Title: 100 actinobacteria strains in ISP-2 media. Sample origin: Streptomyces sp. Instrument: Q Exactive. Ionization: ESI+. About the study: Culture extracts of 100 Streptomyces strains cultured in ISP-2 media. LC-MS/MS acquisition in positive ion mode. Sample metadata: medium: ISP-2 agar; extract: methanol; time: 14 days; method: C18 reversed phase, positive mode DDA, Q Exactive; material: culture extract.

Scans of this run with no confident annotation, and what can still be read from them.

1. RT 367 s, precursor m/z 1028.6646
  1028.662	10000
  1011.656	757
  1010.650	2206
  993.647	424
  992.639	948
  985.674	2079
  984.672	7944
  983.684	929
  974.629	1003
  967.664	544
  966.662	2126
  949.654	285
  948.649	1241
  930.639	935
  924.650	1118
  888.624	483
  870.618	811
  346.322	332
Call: Best ion formula, uncertain: C53H94N3O16+.
Assigned peaks: 346.322 C22H40N3+; 924.650 C50H90N3O12+; 930.639 C52H88N3O11+ (CH6O5 lost); 948.649 C52H90N3O12+ (CH4O4 lost); 966.662 C52H92N3O13+ (CH2O3 lost); 974.629 C53H88N3O13+ (3 H2O lost); 984.672 C52H94N3O14+ (CO2 lost); 992.639 C53H90N3O14+ (2 H2O lost); 1010.650 C53H92N3O15+ (H2O lost); 1028.662 precursor

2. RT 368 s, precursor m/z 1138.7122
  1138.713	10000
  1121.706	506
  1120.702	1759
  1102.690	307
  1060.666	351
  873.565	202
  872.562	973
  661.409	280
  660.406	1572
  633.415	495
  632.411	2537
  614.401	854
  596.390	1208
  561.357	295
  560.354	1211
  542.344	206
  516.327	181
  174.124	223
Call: Best ion formula, uncertain: C63H100N3O15+.
Assigned peaks: 174.124 C7H16N3O2+; 632.411 C31H58N3O10+; 660.406 C32H58N3O11+; 1060.666 C57H94N3O15+ (C6H6 lost); 1102.690 C63H96N3O13+ (2 H2O lost); 1120.702 C63H98N3O14+ (H2O lost); 1138.713 precursor

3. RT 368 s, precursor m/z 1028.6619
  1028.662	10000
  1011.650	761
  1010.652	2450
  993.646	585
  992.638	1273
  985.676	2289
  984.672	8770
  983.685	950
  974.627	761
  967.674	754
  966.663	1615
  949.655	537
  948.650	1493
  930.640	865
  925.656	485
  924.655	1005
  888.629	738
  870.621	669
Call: Best ion formula, uncertain: C53H94N3O16+.
Assigned peaks: 924.655 C50H90N3O12+; 930.640 C52H88N3O11+ (CH6O5 lost); 948.650 C52H90N3O12+ (CH4O4 lost); 966.663 C52H92N3O13+ (CH2O3 lost); 974.627 C53H88N3O13+ (3 H2O lost); 984.672 C52H94N3O14+ (CO2 lost); 992.638 C53H90N3O14+ (2 H2O lost); 1010.652 C53H92N3O15+ (H2O lost); 1028.662 precursor

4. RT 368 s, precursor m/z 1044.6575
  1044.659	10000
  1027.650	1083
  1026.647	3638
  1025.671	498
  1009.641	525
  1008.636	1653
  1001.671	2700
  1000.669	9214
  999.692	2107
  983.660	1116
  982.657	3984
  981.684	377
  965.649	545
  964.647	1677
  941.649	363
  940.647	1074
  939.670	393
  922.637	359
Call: [M+H]+ of C53H93N3O17; a weak lead is Neocopiamycin A, CC(CCCC=CCCCNC(=N)N)CC(C)C1OC(=O)C=CC(C)C(O)CC(O)C(C)C(O)CCC(C)C(O)CC2(O)OC(CC(OC(=O)CC(=O)O)CC(O)CC(O)C(C)C(O)C=CC1C)CC(O)C2O or something close to it. Likely class: Macrolides and analogues.
Chance of each structure for C53H93N3O17 [M+H]+: Neocopiamycin A, CC(CCCC=CCCCNC(=N)N)CC(C)C1OC(=O)C=CC(C)C(O)CC(O)C(C)C(O)CCC(C)C(O)CC2(O)OC(CC(OC(=O)CC(=O)O)CC(O)CC(O)C(C)C(O)C=CC1C)CC(O)C2O, p=0.45; CNC(=N)NCCCC=CCCCC(C)CC(C)C1CC=CC(O)C(C)C(O)CC(O)CC(OC(=O)CC(=O)O)CC2CC(O)C(O)C(O)(CC(O)C(C)CCC(O)C(C)C(O)CC(O)C(C)C=CC(=O)O1)O2 (in silico), p=0.03; other, p=0.52
Assigned peaks: 940.647 C50H90N3O13+; 964.647 C52H90N3O13+ (CH4O4 lost); 982.657 C52H92N3O14+ (CH2O3 lost); 1000.669 C52H94N3O15+ (CO2 lost); 1008.636 C53H90N3O15+ (2 H2O lost); 1026.647 C53H92N3O16+ (H2O lost); 1044.659 precursor

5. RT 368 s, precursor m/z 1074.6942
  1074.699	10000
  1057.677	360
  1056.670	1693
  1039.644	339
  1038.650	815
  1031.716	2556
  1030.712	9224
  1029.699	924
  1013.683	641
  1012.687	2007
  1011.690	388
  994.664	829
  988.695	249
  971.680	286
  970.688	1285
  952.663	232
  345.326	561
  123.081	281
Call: Best ion formula, uncertain: C55H98N3O17+. The selected precursor is its M+2 isotope peak.

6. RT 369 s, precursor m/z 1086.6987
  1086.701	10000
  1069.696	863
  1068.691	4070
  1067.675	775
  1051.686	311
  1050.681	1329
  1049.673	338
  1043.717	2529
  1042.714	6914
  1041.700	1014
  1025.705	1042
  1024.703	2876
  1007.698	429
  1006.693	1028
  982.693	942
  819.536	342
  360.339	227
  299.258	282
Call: Neutral losses: H2O to 1068.691, 2 H2O to 1050.681.

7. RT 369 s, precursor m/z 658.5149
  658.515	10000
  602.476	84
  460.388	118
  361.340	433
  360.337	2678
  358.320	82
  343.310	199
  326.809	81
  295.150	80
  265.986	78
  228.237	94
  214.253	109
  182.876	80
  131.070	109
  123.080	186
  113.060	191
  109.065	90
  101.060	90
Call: Best ion formula, uncertain: C39H68N3O5+.
Assigned peaks: 113.060 C6H9O2+; 123.080 C8H11O+; 131.070 C6H11O3+; 214.253 C14H32N+; 343.310 C23H39N2+; 360.337 C23H42N3+; 460.388 C28H50N3O2+; 658.515 precursor

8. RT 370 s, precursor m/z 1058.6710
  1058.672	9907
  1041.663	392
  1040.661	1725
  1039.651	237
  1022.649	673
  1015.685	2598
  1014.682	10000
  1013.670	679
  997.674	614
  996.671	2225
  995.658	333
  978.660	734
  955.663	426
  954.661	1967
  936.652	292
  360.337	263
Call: [M+H]+ of C54H95N3O17; probably Niphithricin A, Copiamycin, CNC(=N)NCCCC=CCCCC(C)CC(C)C1OC(=O)C=CC(C)C(O)CC(O)C(C)C(O)CCC(C)C(O)CC2(O)OC(CC(OC(=O)CC(=O)O)CC(O)CC(O)C(C)C(O)C=CC1C)CC(O)C2O or a near isomer.
Chance of each structure for C54H95N3O17 [M+H]+: Niphithricin A, Copiamycin, CNC(=N)NCCCC=CCCCC(C)CC(C)C1OC(=O)C=CC(C)C(O)CC(O)C(C)C(O)CCC(C)C(O)CC2(O)OC(CC(OC(=O)CC(=O)O)CC(O)CC(O)C(C)C(O)C=CC1C)CC(O)C2O, p=0.36; other, p=0.64
Assigned peaks: 954.661 C51H92N3O13+; 978.660 C53H92N3O13+ (CH4O4 lost); 996.671 C53H94N3O14+ (CH2O3 lost); 1014.682 C53H96N3O15+ (CO2 lost); 1022.649 C54H92N3O15+ (2 H2O lost); 1040.661 C54H94N3O16+ (H2O lost); 1058.672 precursor

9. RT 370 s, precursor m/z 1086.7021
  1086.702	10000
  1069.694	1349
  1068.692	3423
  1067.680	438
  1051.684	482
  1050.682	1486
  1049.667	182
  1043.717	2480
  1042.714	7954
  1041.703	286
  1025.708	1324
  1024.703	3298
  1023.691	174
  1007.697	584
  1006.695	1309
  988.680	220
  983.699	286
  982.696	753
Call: Neutral losses: H2O to 1068.692, 2 H2O to 1050.682, CO2 to 1042.714.

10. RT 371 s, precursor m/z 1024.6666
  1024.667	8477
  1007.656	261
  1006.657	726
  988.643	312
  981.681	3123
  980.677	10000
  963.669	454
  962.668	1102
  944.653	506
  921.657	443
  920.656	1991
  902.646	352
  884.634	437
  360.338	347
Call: C54H94N3O15+; most likely C54H93N3O15 as [M+H]+. No structure assigned.
Assigned peaks: 920.656 C51H90N3O11+; 962.668 C53H92N3O12+ (CH2O3 lost); 980.677 C53H94N3O13+ (CO2 lost); 1006.657 C54H92N3O14+ (H2O lost); 1024.667 precursor

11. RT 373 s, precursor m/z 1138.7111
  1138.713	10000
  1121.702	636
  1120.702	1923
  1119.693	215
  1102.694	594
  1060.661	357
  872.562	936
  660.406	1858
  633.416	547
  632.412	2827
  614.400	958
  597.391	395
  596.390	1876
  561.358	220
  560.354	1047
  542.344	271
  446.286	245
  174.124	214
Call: Best ion formula, uncertain: C63H100N3O15+.
Assigned peaks: 174.124 C7H16N3O2+; 632.412 C31H58N3O10+; 660.406 C32H58N3O11+; 1060.661 C61H92N2O13+•; 1102.694 C63H96N3O13+ (2 H2O lost); 1120.702 C63H98N3O14+ (H2O lost); 1138.713 precursor

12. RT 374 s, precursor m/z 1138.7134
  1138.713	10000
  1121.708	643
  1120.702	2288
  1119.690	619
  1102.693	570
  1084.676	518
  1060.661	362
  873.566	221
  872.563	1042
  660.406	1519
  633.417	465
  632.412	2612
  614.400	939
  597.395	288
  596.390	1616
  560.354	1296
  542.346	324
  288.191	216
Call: Best ion formula, uncertain: C63H100N3O15+.
Assigned peaks: 288.191 C13H26N3O4+; 632.412 C31H58N3O10+; 660.406 C32H58N3O11+; 1060.661 C61H92N2O13+•; 1084.676 C60H96N2O15+•; 1102.693 C63H96N3O13+ (2 H2O lost); 1119.690 C63H97N3O14+•; 1120.702 C63H98N3O14+ (H2O lost); 1138.713 precursor

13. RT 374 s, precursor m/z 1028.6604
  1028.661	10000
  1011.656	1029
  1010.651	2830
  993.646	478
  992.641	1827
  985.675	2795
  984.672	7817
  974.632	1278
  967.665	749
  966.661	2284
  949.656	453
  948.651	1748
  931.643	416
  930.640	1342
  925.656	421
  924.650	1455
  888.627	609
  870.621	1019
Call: C53H94N3O16+; most likely C53H93N3O16 as [M+H]+. No structure assigned.
Assigned peaks: 924.650 C50H90N3O12+; 930.640 C52H88N3O11+ (CH6O5 lost); 948.651 C52H90N3O12+ (CH4O4 lost); 966.661 C52H92N3O13+ (CH2O3 lost); 974.632 C53H88N3O13+ (3 H2O lost); 984.672 C52H94N3O14+ (CO2 lost); 992.641 C53H90N3O14+ (2 H2O lost); 1010.651 C53H92N3O15+ (H2O lost); 1028.661 precursor

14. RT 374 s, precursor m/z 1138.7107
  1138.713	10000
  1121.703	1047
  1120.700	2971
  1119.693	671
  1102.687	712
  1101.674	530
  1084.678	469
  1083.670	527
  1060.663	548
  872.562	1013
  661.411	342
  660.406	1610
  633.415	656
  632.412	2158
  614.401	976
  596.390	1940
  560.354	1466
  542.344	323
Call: Best ion formula, uncertain: C63H100N3O15+.
Assigned peaks: 660.406 C32H58N3O11+; 1060.663 C57H94N3O15+ (C6H6 lost); 1083.670 C60H95N2O15+ (C3H5N lost); 1084.678 C63H94N3O12+ (3 H2O lost); 1119.693 C63H97N3O14+•; 1120.700 C63H98N3O14+ (H2O lost); 1138.713 precursor

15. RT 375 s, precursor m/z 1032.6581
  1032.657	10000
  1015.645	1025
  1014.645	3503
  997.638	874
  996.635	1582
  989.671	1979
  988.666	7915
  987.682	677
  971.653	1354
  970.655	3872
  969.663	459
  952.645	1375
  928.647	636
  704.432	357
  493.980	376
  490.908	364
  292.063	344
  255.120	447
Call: Neutral losses: H2O to 1014.645, 2 H2O to 996.635, CO2 to 988.666.

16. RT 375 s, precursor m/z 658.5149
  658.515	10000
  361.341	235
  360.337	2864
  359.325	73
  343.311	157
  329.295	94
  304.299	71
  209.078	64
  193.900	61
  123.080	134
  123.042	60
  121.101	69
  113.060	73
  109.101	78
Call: Best ion formula, uncertain: C39H68N3O5+.
Assigned peaks: 123.080 C8H11O+; 343.311 C23H39N2+; 360.337 C23H42N3+; 658.515 precursor

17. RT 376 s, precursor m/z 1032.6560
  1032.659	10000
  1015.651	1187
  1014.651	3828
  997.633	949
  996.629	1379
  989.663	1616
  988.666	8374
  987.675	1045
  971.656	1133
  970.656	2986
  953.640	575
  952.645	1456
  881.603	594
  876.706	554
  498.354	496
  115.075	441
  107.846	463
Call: Neutral losses: CO2 to 988.666. Small ions: 115.075 C6H11O2+.

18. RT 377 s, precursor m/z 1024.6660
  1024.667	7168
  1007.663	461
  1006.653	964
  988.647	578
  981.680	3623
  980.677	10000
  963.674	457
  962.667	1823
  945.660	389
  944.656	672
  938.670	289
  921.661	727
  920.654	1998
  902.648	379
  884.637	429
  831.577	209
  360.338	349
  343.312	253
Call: C54H94N3O15+; most likely C54H93N3O15 as [M+H]+. No structure assigned.
Assigned peaks: 944.656 C53H90N3O11+ (CH4O4 lost); 962.667 C53H92N3O12+ (CH2O3 lost); 980.677 C53H94N3O13+ (CO2 lost); 988.647 C54H90N3O13+ (2 H2O lost); 1006.653 C54H92N3O14+ (H2O lost); 1024.667 precursor

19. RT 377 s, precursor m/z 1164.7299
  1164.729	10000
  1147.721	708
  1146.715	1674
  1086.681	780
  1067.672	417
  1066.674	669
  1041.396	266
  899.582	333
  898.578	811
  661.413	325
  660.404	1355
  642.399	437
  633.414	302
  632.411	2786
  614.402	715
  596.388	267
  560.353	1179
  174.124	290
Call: Neutral losses: H2O to 1146.715, C6H6 to 1086.681.

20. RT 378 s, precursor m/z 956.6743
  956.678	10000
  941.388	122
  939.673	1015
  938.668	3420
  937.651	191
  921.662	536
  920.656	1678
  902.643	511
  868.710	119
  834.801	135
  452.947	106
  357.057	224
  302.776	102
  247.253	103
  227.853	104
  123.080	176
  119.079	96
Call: Neutral losses: 2 H2O to 920.656, 3 H2O to 902.643.

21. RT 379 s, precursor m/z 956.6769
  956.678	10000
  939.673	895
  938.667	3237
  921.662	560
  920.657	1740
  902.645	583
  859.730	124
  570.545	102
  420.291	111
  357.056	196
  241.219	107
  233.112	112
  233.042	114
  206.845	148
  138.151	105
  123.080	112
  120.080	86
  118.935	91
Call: Neutral losses: H2O to 938.667, 2 H2O to 920.657, 3 H2O to 902.645.

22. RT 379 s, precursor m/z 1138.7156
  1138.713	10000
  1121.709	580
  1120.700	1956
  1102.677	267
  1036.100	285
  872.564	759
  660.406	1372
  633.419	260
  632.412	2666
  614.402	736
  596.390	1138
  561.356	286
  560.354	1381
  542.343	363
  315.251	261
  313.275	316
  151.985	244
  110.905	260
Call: Best ion formula, uncertain: C63H100N3O15+.
Assigned peaks: 313.275 C19H37O3+; 660.406 C32H58N3O11+; 1120.700 C63H98N3O14+ (H2O lost); 1121.709 C63H99N3O14+•; 1138.713 precursor

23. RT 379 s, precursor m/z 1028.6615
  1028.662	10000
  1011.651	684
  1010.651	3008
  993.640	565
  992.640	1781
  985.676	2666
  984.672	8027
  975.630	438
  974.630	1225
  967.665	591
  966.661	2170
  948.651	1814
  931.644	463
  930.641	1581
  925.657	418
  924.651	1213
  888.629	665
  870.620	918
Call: C53H94N3O16+; most likely C53H93N3O16 as [M+H]+. No structure assigned.
Assigned peaks: 870.620 C50H84N3O9+; 924.651 C50H90N3O12+; 930.641 C52H88N3O11+ (CH6O5 lost); 948.651 C52H90N3O12+ (CH4O4 lost); 966.661 C52H92N3O13+ (CH2O3 lost); 974.630 C53H88N3O13+ (3 H2O lost); 984.672 C52H94N3O14+ (CO2 lost); 992.640 C53H90N3O14+ (2 H2O lost); 1010.651 C53H92N3O15+ (H2O lost); 1028.662 precursor

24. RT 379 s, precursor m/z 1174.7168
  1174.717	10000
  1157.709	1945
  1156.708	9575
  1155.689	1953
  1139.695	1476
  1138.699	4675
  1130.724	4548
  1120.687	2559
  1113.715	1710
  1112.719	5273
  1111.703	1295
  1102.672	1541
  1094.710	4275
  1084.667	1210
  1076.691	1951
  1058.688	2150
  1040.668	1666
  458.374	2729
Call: Neutral losses: H2O to 1156.708, 2 H2O to 1138.699, CO2 to 1130.724, 3 H2O to 1120.687.

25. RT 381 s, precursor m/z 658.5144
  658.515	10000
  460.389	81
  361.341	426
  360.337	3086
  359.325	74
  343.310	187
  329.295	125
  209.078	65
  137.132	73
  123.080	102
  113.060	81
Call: Best ion formula, uncertain: C39H68N3O5+.
Assigned peaks: 329.295 C22H37N2+; 343.310 C23H39N2+; 360.337 C23H42N3+; 658.515 precursor
